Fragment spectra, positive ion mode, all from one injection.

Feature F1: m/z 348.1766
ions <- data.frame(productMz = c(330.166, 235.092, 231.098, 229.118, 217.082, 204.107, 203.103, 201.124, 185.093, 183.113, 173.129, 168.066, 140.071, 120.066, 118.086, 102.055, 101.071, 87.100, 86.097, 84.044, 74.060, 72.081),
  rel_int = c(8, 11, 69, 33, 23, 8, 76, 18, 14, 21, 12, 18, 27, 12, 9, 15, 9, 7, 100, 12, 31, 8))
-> Ion C14H26N3O7+, likely [M+H]+ of C14H25N3O7; structure open. Estimated probability 0.99. Eluted at 60 s.
Possible structures for C14H25N3O7 [M+H]+ (probability): Thr-Glu-Val, CC(C)C(NC(=O)C(CCC(=O)O)NC(=O)C(N)C(C)O)C(=O)O, p=0.16 | Ile-Asp-Thr, CCC(C)C(N)C(=O)NC(CC(=O)O)C(=O)NC(C(=O)O)C(C)O, p=0.03 | not listed, p=0.81
Annotated peaks: 72.081: C4H10N+ | 74.060: C3H8NO+ | 84.044: C4H6NO+ | 86.097: C5H12N+ | 101.071: C4H9N2O+ | 102.055: C4H8NO2+ | 118.086: C5H12NO2+ | 120.066: C4H10NO3+ | 140.071: C7H10NO2+ | 168.066: C8H10NO3+ | 173.129: C8H17N2O2+ | 183.113: C9H15N2O2+ | 185.093: C8H13N2O3+ | 201.124: C9H17N2O3+ | 203.103: C8H15N2O4+ | 217.082: C8H13N2O5+ | 229.118: C10H17N2O4+ | 231.098: C9H15N2O5+ | 235.092: C8H15N2O6+ | 330.166: C14H24N3O6+ (loss of H2O)

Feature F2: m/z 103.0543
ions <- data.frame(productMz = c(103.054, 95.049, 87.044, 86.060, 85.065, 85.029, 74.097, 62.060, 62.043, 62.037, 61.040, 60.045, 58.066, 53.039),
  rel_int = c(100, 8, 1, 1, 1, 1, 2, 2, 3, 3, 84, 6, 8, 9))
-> Best ion formula, uncertain: C8H7+. This ion alone may not settle the call. Eluted at 64 s.

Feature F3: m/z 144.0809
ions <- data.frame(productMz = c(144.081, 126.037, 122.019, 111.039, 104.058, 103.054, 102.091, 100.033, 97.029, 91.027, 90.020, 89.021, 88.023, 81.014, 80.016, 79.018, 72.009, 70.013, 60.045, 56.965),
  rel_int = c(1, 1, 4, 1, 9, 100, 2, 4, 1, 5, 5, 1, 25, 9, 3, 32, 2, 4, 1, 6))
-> Best ion formula, uncertain: C10H10N+. Possibly formed in the source. Estimated probability 0.84. Eluted at 64 s.
Annotated peaks: 103.054: C8H7+ (loss of C2H3N) | 144.081: precursor

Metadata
Species: Staphylococcus aureus
Acquired on: Q Exactive
Preparation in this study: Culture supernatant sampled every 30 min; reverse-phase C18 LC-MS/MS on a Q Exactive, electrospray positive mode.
Medium: RPMI + 10% LB
Time: 30 min
Method: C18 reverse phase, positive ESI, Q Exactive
Strain: USA300
Material: culture supernatant
Title: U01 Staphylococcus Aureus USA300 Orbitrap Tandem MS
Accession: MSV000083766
